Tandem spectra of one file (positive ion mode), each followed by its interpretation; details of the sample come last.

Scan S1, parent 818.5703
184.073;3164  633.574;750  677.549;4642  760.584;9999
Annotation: Tentative composition C47H81NO8P+. RT 6.8 min.

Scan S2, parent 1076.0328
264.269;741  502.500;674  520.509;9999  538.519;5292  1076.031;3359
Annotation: Composition C68H135N2O6+; not identified further. Some main peaks are unassigned, so the spectrum may be mixed. RT 6.9 min.

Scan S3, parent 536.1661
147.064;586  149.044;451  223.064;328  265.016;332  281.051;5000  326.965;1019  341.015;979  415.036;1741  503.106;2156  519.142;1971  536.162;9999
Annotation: Reads as siloxane background ion. RT 6.9 min.

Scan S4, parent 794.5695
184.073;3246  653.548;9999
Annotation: Tentative composition C45H81NO8P+. RT 6.9 min.

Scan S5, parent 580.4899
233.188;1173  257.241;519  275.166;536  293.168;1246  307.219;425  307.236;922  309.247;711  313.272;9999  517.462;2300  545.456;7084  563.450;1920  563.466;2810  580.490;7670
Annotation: Likely formula C35H62O5 ([M+NH4]+, ion C35H66NO5+). A better scan would help confirm this. RT 6.9 min.
Peaks:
233.188 C16H25O+
313.272 C19H37O3+
517.462 C34H61O3+
545.456 C35H61O4+
563.466 C35H63O5+
580.490 C35H66NO5+ precursor

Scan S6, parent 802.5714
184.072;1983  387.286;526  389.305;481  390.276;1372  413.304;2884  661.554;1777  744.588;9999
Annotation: Composition C47H81NO7P+; not identified further. RT 6.9 min.

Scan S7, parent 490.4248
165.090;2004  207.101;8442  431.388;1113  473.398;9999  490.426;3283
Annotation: Likely alpha-TOCHOPHERYL ACETATE, CC(=O)Oc1c(C)c(C)c2c(c1C)CCC(C)(CCCC(C)CCCC(C)CCCC(C)C)O2 or a close isomer (C31H52O3, [M+NH4]+). RT 7.1 min.
Peaks:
165.090 C10H13O2+
207.101 C12H15O3+
431.388 C29H51O2+
473.398 C31H53O3+
490.426 C31H56NO3+ precursor
Ranked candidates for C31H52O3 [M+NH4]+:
alpha-TOCHOPHERYL ACETATE, CC(=O)Oc1c(C)c(C)c2c(c1C)CCC(C)(CCCC(C)CCCC(C)CCCC(C)C)O2: 0.77
none of these: 0.23

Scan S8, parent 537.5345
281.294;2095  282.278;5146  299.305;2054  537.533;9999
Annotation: Likely N-[2-(hexadecanoylamino)ethyl]hexadecanamide, CCCCCCCCCCCCCCCC(=O)NCCNC(=O)CCCCCCCCCCCCCCC or a close isomer (C34H68N2O2, [M+H]+). RT 7.1 min.
Peaks:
281.294 C18H37N2+
282.278 C18H36NO+
299.305 C18H39N2O+
537.533 C34H69N2O2+ precursor
Ranked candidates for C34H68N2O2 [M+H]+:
N-[2-(hexadecanoylamino)ethyl]hexadecanamide, CCCCCCCCCCCCCCCC(=O)NCCNC(=O)CCCCCCCCCCCCCCC: 0.73
2-hexyl-N-[2-(2-hexyldecanoylamino)ethyl]decanamide, CCCCCCCCC(CCCCCC)C(=O)NCCNC(=O)C(CCCCCC)CCCCCCCC: 0.04
none of these: 0.23

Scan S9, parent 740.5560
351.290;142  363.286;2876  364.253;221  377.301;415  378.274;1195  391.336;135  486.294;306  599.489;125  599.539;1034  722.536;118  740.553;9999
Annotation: Tentative composition C42H79NO7P+. RT 7.1 min.
Peaks:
351.290 C22H39O3+
363.286 C23H39O3+
377.301 C24H41O3+
378.274 C19H41NO4P+
486.294 C25H45NO6P+
599.539 C40H71O3+
740.553 C42H79NO7P+ precursor

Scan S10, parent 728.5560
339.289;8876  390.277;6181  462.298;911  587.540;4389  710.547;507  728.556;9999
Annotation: Tentatively the lipid PE O-36:3 (C41H78NO7P, [M+H]+). RT 7.1 min.
Peaks:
339.289 C21H39O3+
462.298 C23H45NO6P+
587.540 C39H71O3+
710.547 C41H77NO6P+
728.556 C41H79NO7P+ precursor

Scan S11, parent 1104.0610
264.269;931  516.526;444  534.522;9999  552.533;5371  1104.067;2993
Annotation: Tentative composition C70H139N2O6+. Some main peaks are unassigned, so the spectrum may be mixed. RT 7.1 min.

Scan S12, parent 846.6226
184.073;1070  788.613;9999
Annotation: Likely the lipid PS 40:1 (C46H88NO10P, [M+H]+). RT 7.2 min.
Peaks:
184.073 C5H15NO4P+
788.613 C44H87NO8P+

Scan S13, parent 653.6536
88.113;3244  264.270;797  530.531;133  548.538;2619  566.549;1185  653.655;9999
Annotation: By mass alone: 88.113 C5H14N+. Candidate ion formulas, none certain: C41H85N2O3+ 0.43. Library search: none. RT 7.4 min.

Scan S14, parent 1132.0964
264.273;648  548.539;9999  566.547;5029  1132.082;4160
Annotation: Tentative composition C72H143N2O6+. Some main peaks are unassigned, so the spectrum may be mixed. RT 7.4 min.

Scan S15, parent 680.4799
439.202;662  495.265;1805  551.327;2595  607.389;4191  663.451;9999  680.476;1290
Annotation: [M+NH4]+ of C42H63O4P; best candidate, uncertain: Tris(2,4-di-tert-butylphenyl)phosphate, CC(C)(C)c1ccc(OP(=O)(Oc2ccc(C(C)(C)C)cc2C(C)(C)C)Oc2ccc(C(C)(C)C)cc2C(C)(C)C)c(C(C)(C)C)c1. Likely class: Organic phosphoric acids and derivatives. RT 7.5 min.
Peaks:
439.202 C26H32O4P+
495.265 C30H40O4P+
551.327 C34H48O4P+
607.389 C38H56O4P+
663.451 C42H64O4P+
680.476 C42H67NO4P+ precursor
Ranked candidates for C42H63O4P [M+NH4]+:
Tris(2,4-di-tert-butylphenyl)phosphate, CC(C)(C)c1ccc(OP(=O)(Oc2ccc(C(C)(C)C)cc2C(C)(C)C)Oc2ccc(C(C)(C)C)cc2C(C)(C)C)c(C(C)(C)C)c1: 0.54
tris(3,5-ditert-butylphenyl) phosphate, CC(C)(C)c1cc(OP(=O)(Oc2cc(C(C)(C)C)cc(C(C)(C)C)c2)Oc2cc(C(C)(C)C)cc(C(C)(C)C)c2)cc(C(C)(C)C)c1: 0.04
none of these: 0.42

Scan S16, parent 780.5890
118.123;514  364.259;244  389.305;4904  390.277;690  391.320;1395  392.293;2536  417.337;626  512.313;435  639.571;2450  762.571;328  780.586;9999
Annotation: Tentatively the lipid PE O-40:5 (C45H82NO7P, [M+H]+). RT 7.5 min.
Peaks:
118.123 C6H16NO+
364.259 C18H39NO4P+
389.305 C25H41O3+
391.320 C25H43O3+
417.337 C27H45O3+
512.313 C27H47NO6P+
639.571 C43H75O3+
780.586 C45H83NO7P+ precursor

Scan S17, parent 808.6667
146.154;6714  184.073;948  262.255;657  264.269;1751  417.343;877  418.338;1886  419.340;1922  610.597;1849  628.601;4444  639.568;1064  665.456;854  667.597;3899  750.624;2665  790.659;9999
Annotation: Likely formula C48H89NO8 ([M+H]+, ion C48H90NO8+). RT 7.5 min.
Peaks:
146.154 C8H20NO+
264.269 C18H34N+
628.601 C42H78NO2+
667.597 C45H79O3+
750.624 C45H84NO7+
790.659 C48H88NO7+

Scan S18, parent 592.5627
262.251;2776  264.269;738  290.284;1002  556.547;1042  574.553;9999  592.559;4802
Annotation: Tentatively the lipid Cer 38:2;O2 (C38H73NO3, [M+H]+). RT 7.5 min.
Peaks:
262.251 C18H32N+
264.269 C18H34N+
290.284 C20H36N+
556.547 C38H70NO+
574.553 C38H72NO2+
592.559 C38H74NO3+ precursor

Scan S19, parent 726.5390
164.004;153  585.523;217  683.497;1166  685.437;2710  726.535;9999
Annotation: Tentative composition C39H78NNaO7P+. RT 7.6 min.

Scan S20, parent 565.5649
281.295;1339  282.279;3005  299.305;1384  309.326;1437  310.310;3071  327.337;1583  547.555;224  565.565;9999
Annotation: Likely N-[2-(hexadecanoylamino)ethyl]octadecanamide, CCCCCCCCCCCCCCCCCC(=O)NCCNC(=O)CCCCCCCCCCCCCCC or a close isomer (C36H72N2O2, [M+H]+). Likely class: Fatty Acyls. RT 7.6 min.
Peaks:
281.295 C18H37N2+
282.279 C18H36NO+
299.305 C18H39N2O+
309.326 C20H41N2+
310.310 C20H40NO+
327.337 C20H43N2O+
547.555 C36H71N2O+
565.565 C36H73N2O2+ precursor
Ranked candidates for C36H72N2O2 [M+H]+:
N-[2-(hexadecanoylamino)ethyl]octadecanamide, CCCCCCCCCCCCCCCCCC(=O)NCCNC(=O)CCCCCCCCCCCCCCC: 0.73
none of these: 0.27

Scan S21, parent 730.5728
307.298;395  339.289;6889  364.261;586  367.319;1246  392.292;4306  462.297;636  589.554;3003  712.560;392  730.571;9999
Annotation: Tentatively the lipid PE O-36:2 (C41H80NO7P, [M+H]+). RT 7.6 min.
Peaks:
307.298 C21H39O+
339.289 C21H39O3+
367.319 C23H43O3+
462.297 C23H45NO6P+
589.554 C39H73O3+
712.560 C41H79NO6P+
730.571 C41H81NO7P+ precursor

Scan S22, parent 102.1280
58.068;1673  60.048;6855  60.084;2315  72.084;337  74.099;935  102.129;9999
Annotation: Tentative composition C6H16N+. Some main peaks are unassigned, so the spectrum may be mixed. RT 7.7 min.

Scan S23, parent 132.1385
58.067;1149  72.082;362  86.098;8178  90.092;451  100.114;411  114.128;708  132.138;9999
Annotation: Composition C7H18NO+; not identified further. A better scan would help confirm this. RT 7.8 min.

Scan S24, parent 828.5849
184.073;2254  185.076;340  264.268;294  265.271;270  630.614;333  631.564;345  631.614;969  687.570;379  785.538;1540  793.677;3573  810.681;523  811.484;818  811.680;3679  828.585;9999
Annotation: Tentative composition C47H84NNaO7P+. This ion alone may not settle the call. RT 7.8 min.

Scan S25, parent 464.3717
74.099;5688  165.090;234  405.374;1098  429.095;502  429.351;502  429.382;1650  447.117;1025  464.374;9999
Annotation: Tentative composition C28H50NO4+. A better scan would help confirm this. RT 7.8 min.

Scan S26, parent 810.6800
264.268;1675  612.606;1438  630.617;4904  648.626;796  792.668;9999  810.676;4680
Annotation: Tentatively the lipid HexCer 42:2;O2 (C48H91NO8, [M+H]+). RT 7.9 min.
Peaks:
264.268 C18H34N+
612.606 C42H78NO+
630.617 C42H80NO2+
648.626 C42H82NO3+
792.668 C48H90NO7+
810.676 C48H92NO8+ precursor

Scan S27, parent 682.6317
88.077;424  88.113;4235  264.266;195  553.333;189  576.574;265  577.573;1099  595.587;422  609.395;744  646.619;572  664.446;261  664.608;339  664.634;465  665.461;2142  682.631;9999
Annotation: Likely formula C42H83NO5 ([M+H]+, ion C42H84NO5+). RT 7.9 min.

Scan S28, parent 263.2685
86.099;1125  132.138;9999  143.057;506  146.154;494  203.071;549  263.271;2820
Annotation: Tentative composition C14H35N2O2+. This ion alone may not settle the call. RT 7.9 min.
Peaks:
132.138 C7H18NO+
146.154 C8H20NO+
263.271 C14H35N2O2+ precursor

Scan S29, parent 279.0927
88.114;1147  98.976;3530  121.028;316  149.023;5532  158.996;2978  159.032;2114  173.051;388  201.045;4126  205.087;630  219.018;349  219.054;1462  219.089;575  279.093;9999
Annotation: Composition C18H16OP+; not identified further. Some main peaks are unassigned, so the spectrum may be mixed. RT 7.9 min.

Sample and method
Run type: pooled QC
Dataset: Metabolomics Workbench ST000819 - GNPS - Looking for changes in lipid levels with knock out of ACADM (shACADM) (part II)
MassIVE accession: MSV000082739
